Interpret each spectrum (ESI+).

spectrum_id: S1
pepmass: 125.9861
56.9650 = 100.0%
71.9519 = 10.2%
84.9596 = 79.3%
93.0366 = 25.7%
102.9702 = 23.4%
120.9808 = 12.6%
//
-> Reads as inorganic or metal-containing ion. Estimated probability 0.80. Observed at 266 s.

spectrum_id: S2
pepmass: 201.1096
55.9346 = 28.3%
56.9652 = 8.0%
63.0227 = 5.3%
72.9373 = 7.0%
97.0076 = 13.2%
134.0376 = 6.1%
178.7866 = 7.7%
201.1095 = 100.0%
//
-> Reads as inorganic or metal-containing ion. A better scan would help confirm this. Estimated probability 0.78. Observed at 265 s.

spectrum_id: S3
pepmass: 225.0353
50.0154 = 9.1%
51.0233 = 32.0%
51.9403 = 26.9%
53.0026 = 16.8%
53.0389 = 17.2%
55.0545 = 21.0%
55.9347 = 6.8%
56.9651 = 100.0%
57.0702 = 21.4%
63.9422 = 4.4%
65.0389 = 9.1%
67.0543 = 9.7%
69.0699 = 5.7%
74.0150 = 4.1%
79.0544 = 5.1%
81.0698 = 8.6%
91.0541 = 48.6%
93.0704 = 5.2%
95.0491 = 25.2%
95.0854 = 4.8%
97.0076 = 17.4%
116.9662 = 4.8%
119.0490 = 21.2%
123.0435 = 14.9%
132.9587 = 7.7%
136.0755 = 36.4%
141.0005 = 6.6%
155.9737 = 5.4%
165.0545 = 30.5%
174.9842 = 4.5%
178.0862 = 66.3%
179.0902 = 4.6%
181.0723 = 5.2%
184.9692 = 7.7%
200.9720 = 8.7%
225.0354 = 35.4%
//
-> By mass alone: 95.0491 C6H7O+, 93.0704 C7H9+, 69.0699 C5H9+, 67.0543 C5H7+, 65.0389 C5H5+, 57.0702 C4H9+, 55.0545 C4H7+, 53.0389 C4H5+, 51.0233 C4H3+. Observed at 263 s.

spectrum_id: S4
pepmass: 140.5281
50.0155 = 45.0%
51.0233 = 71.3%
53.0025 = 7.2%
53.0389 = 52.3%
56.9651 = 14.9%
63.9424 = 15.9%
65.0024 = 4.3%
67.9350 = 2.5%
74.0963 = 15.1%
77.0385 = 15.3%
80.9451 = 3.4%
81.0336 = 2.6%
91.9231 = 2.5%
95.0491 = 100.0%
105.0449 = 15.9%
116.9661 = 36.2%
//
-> Unassigned. Observed at 264 s.

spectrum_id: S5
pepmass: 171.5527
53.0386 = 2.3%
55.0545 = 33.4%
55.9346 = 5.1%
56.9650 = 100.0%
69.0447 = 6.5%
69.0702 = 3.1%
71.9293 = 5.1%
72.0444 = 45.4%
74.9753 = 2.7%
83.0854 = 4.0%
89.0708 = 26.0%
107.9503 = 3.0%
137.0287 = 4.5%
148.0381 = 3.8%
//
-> Reads as inorganic or metal-containing ion. A better scan would help confirm this. Estimated probability 0.78. Observed at 263 s.

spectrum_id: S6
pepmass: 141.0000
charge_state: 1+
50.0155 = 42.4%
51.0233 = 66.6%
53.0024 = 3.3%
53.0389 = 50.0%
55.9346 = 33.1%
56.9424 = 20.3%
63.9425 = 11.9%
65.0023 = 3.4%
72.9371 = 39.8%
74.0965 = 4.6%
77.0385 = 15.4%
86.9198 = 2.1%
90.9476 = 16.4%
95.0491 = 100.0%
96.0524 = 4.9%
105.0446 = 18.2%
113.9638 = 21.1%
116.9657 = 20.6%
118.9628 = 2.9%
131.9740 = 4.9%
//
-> Composition C6H5O2S+; not identified further. Much of the strong signal is not assigned to this ion. Observed at 266 s.

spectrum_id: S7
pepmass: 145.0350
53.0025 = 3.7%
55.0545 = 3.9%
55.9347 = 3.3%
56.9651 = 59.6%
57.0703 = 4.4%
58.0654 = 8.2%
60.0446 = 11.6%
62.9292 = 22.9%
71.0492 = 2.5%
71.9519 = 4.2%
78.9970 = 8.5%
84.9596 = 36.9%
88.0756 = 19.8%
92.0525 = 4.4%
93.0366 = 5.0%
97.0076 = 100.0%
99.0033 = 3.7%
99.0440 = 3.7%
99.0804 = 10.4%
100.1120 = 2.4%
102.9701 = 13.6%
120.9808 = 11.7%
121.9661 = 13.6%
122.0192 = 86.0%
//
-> Unassigned. Observed at 264 s.

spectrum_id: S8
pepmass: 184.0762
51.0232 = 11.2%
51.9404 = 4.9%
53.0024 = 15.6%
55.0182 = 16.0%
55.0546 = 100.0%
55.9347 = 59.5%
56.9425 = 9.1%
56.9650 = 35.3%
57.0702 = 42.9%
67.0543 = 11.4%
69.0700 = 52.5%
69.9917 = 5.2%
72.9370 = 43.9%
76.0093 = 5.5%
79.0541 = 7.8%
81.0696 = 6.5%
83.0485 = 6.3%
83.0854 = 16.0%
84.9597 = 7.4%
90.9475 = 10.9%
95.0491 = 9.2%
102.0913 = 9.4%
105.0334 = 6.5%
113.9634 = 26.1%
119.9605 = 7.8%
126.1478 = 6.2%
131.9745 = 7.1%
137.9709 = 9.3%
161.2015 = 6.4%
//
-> By mass alone: 51.0232 C4H3+. Observed at 264 s.

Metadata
Species: Homo sapiens
Instrument: Q Exactive
Study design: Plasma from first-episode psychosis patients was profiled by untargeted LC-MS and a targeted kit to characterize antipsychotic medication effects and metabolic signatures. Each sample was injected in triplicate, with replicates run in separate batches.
Material: plasma
Clinical group: first episode psychosis
Title: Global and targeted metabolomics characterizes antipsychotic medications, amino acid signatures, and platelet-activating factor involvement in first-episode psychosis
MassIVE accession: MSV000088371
